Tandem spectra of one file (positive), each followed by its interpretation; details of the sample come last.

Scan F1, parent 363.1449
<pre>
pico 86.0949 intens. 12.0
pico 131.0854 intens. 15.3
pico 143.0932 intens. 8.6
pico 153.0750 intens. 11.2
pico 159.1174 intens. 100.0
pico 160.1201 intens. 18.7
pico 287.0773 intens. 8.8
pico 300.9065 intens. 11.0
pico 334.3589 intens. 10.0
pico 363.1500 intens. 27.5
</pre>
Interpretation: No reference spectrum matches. Formula candidates: C12H23N6O5S+ (58% of fragment height). Fragments with one fitting formula: 159.1174 C12H15+, 143.0932 C5H11N4O+, 131.0854 C10H11+. Eluted at 3.6 min.

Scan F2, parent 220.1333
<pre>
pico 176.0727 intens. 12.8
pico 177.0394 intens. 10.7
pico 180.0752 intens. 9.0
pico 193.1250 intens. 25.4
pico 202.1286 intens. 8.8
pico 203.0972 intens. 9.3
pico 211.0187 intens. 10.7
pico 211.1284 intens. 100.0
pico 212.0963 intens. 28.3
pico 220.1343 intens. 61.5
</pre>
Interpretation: Best ion formula, uncertain: C13H18NO2+. A better scan would help confirm this. Some main peaks are unassigned, so the spectrum may be mixed. Eluted at 3.9 min.

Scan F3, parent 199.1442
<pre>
pico 93.0681 intens. 9.7
pico 109.1016 intens. 11.8 (C8H13+)
pico 111.9724 intens. 10.4
pico 113.0232 intens. 9.9
pico 117.0521 intens. 9.7
pico 142.1238 intens. 10.9
pico 153.0920 intens. 10.2 (C9H13O2+)
pico 153.9669 intens. 14.0
pico 172.1337 intens. 100.0 (C9H18NO2+)
pico 183.1364 intens. 9.5
</pre>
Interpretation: Best ion formula, uncertain: C10H19N2O2+. Estimated probability 0.74. Eluted at 3.2 min.

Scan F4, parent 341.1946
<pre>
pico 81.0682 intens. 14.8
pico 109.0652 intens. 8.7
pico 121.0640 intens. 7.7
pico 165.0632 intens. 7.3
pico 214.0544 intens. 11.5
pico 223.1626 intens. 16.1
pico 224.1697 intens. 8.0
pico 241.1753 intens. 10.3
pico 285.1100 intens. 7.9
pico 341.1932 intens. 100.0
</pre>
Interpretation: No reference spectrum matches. No formula scored well. Fragments with one fitting formula: 109.0652 C7H9O+. Eluted at 4.7 min.

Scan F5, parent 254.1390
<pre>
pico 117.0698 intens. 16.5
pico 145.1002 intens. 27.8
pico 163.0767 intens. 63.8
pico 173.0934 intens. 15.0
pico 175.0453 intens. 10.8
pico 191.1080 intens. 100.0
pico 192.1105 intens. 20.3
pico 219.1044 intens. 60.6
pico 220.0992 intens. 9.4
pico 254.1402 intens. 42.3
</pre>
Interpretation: The ion is C13H20NO4+. A better scan would help confirm this. Eluted at 4.4 min.

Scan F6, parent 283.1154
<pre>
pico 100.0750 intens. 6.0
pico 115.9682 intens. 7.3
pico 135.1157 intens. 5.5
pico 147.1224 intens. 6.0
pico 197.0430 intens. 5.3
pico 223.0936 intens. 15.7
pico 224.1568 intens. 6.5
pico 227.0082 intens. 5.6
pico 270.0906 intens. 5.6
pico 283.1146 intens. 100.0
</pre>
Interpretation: Best ion formula, uncertain: C12H20NaO6+. Eluted at 4.8 min.

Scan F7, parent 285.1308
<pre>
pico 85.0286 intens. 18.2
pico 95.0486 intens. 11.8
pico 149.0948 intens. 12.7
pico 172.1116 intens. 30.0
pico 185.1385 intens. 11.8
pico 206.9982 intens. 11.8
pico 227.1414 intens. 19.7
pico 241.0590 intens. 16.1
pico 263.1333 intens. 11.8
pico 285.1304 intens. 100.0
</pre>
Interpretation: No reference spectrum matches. No formula scored well. Fragments with one fitting formula: 85.0286 C4H5O2+. Eluted at 4.6 min.

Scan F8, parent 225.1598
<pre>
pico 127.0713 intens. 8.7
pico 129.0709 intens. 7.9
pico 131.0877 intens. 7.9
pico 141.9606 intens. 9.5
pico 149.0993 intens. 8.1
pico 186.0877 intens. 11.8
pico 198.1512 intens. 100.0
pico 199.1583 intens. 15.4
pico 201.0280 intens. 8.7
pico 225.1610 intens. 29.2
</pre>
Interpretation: Best ion formula, uncertain: C12H21N2O2+. A better scan would help confirm this. Some main peaks are unassigned, so the spectrum may be mixed. Eluted at 4.3 min.

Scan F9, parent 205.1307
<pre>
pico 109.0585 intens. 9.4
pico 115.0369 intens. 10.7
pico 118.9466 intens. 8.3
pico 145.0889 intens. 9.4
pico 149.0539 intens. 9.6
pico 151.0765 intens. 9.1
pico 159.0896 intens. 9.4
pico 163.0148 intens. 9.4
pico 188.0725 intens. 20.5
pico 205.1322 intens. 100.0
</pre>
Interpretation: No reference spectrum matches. No formula scored well. Mass differences fit C2H6O to 159.0896. Eluted at 2.8 min.

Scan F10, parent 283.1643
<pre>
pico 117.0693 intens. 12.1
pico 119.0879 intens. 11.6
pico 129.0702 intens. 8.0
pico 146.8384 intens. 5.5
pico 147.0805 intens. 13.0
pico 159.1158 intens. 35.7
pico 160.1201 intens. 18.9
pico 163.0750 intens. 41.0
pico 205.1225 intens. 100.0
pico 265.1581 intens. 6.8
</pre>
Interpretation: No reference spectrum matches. No formula scored well. Eluted at 4.3 min.

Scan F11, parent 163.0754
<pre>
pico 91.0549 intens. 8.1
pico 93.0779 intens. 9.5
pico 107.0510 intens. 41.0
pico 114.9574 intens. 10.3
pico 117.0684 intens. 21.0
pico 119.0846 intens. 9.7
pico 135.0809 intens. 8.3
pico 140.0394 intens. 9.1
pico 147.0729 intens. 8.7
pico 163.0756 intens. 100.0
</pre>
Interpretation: Best ion formula, uncertain: C10H11O2+. Eluted at 4.3 min.

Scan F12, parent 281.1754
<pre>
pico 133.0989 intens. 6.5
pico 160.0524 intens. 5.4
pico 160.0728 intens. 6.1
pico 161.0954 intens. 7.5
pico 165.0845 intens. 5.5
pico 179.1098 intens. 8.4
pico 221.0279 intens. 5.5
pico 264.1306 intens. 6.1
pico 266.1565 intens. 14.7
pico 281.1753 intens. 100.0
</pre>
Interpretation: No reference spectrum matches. No formula scored well. Eluted at 3.5 min.

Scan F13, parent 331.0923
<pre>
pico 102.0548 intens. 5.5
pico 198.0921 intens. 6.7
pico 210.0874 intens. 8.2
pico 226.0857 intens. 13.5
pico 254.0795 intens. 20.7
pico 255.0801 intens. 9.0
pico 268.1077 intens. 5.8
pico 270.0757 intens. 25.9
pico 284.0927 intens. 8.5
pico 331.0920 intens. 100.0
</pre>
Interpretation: Ion C16H15N2O6+, likely [M+H]+ of C16H14N2O6; structure open. Eluted at 3.0 min.

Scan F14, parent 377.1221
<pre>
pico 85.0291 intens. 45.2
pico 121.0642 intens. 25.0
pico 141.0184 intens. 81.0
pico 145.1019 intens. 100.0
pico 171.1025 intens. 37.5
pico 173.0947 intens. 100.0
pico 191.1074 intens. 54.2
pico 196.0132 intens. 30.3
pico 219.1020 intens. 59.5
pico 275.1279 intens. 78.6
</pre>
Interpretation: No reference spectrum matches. No formula scored well. Fragments with one fitting formula: 141.0184 C6H5O4+. Eluted at 3.7 min.

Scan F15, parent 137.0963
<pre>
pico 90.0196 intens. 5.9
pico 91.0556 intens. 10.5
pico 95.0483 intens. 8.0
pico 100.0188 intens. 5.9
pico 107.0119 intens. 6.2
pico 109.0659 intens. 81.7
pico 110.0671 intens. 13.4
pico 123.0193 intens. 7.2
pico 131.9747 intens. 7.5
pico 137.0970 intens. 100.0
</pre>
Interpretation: Best ion formula, uncertain: C9H13O+. Eluted at 3.3 min.

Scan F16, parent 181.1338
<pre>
pico 83.0489 intens. 74.3 (C5H7O+)
pico 89.0608 intens. 5.4
pico 101.0956 intens. 12.3 (C6H13O+)
pico 107.0704 intens. 15.1
pico 113.9642 intens. 8.6
pico 154.1227 intens. 100.0 (C9H16NO+)
pico 155.1264 intens. 7.3
pico 156.1379 intens. 14.5
pico 163.1332 intens. 25.6
pico 181.1330 intens. 21.7 (C10H17N2O+ precursor)
</pre>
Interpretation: Ion C10H17N2O+, likely [M+H]+ of C10H16N2O; structure open. Estimated probability 0.73. Eluted at 3.5 min.

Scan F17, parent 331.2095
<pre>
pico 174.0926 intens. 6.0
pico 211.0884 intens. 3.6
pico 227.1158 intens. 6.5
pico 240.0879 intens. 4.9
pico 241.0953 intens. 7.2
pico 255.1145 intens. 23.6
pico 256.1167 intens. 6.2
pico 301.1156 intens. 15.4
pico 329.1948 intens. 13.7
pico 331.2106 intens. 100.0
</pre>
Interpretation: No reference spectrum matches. No formula scored well. Eluted at 4.0 min.

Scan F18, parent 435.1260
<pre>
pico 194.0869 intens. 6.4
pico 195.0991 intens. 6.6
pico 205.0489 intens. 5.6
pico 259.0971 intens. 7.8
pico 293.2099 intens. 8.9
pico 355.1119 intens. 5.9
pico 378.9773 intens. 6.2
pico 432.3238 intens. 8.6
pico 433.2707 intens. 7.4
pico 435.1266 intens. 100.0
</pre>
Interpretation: Best ion formula, uncertain: C19H24NaO10+. A better scan would help confirm this. Eluted at 3.8 min.

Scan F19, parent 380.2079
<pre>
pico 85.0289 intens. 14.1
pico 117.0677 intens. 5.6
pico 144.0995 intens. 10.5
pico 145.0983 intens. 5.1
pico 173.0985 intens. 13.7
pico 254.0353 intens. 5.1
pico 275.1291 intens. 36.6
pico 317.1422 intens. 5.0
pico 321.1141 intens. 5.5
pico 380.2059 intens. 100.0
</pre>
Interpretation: Best ion formula, uncertain: C20H30NO6+. A better scan would help confirm this. Eluted at 3.7 min.

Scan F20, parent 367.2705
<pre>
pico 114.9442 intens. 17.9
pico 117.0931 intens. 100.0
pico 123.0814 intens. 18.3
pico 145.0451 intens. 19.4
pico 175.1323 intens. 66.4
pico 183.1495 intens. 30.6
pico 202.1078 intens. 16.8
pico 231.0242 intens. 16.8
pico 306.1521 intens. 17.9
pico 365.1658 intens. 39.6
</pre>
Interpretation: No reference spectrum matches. No formula scored well. Eluted at 4.6 min.

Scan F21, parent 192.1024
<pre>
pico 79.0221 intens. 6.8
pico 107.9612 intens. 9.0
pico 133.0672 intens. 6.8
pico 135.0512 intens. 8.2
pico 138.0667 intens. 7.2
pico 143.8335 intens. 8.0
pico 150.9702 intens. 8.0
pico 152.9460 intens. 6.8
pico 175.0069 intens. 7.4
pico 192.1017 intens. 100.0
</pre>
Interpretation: Best ion formula, uncertain: C11H14NO2+. A better scan would help confirm this. Eluted at 4.3 min.

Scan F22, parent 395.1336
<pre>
pico 141.0182 intens. 15.6 (C6H5O4+)
pico 145.1007 intens. 10.4 (C11H13+)
pico 159.0265 intens. 5.0
pico 173.0972 intens. 12.0
pico 191.1073 intens. 100.0 (C12H15O2+)
pico 192.1099 intens. 15.8
pico 219.1017 intens. 8.7 (C13H15O3+)
pico 359.1145 intens. 4.3
pico 377.1212 intens. 5.0
pico 395.1337 intens. 6.8 (C19H23O9+ precursor)
</pre>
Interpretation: The ion is C19H23O9+. A better scan would help confirm this. Estimated probability 0.98. Eluted at 3.7 min.
Structure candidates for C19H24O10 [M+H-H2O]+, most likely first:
- 0.15 CC(Cc1ccc(C(C)C(=O)OC2OC(C(=O)O)C(O)C(O)C2O)cc1)C(=O)O
- 0.85 none of these

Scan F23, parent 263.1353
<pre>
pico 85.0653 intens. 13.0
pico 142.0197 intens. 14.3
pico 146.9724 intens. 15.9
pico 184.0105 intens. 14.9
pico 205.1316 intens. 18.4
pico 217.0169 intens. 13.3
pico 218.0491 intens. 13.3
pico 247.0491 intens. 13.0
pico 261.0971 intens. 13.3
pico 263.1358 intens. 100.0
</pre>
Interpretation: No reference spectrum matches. No formula scored well. Fragments with one fitting formula: 85.0653 C5H9O+. Eluted at 4.3 min.

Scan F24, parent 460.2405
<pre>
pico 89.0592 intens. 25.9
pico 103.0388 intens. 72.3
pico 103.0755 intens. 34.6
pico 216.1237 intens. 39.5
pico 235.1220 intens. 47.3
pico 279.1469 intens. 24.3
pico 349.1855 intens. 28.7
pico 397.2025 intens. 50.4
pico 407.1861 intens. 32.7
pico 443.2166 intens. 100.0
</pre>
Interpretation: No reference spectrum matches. No formula scored well. Fragments with one fitting formula: 103.0755 C5H11O2+, 103.0388 C4H7O3+, 89.0592 C4H9O2+. Often a marker: 89.0592 (polyethylene glycol unit); isomers are possible. Eluted at 3.1 min.

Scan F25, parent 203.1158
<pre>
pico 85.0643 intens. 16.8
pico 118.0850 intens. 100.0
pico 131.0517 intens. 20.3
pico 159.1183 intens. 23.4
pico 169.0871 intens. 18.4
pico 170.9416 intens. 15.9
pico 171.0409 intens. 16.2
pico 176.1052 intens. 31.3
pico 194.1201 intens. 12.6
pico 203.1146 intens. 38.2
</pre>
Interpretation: Best ion formula, uncertain: C10H16N2NaO+. This ion alone may not settle the call. Some main peaks are unassigned, so the spectrum may be mixed. Eluted at 3.5 min.

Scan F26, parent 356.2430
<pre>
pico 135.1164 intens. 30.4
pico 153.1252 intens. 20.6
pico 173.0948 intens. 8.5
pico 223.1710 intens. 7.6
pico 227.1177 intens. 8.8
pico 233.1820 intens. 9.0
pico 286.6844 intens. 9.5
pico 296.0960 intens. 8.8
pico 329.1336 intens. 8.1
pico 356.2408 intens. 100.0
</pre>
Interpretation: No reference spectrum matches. No formula scored well. Fragments with one fitting formula: 135.1164 C10H15+. Eluted at 4.7 min.

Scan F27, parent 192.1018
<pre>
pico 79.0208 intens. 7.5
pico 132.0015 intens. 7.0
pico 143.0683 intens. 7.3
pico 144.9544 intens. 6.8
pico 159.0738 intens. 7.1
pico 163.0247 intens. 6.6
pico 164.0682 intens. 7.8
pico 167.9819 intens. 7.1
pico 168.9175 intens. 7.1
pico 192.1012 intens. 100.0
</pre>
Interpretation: Best ion formula, uncertain: C11H14NO2+. Eluted at 4.7 min.

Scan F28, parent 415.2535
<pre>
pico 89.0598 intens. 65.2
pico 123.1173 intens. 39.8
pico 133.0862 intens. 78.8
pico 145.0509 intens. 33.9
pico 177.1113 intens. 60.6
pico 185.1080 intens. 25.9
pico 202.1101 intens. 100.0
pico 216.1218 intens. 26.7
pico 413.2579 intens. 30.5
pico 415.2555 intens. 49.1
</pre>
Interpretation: Best ion formula, uncertain: C18H39O10+. Some main peaks are unassigned, so the spectrum may be mixed. Eluted at 3.0 min.

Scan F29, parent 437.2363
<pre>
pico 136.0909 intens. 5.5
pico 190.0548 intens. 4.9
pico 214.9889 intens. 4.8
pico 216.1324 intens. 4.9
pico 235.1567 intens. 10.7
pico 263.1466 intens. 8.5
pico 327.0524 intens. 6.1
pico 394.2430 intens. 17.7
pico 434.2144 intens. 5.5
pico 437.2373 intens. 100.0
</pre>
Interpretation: The ion is C18H38NaO10+. This ion alone may not settle the call. Eluted at 3.0 min.

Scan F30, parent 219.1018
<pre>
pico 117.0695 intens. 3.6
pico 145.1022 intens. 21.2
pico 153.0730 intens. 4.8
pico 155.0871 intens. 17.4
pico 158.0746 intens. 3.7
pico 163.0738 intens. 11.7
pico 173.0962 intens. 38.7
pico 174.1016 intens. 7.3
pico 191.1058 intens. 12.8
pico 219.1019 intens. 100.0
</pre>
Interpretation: The ion is C13H15O3+. A better scan would help confirm this. Eluted at 4.4 min.

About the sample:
Organism: Homo sapiens
Instrument: maXis 4G
Preparation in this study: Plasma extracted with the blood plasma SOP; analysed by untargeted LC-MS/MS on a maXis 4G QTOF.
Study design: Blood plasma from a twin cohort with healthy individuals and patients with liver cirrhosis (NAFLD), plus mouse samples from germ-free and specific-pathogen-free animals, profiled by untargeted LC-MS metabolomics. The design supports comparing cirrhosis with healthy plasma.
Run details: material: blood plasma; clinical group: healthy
Title: Nobel twin study blood plasma
Repository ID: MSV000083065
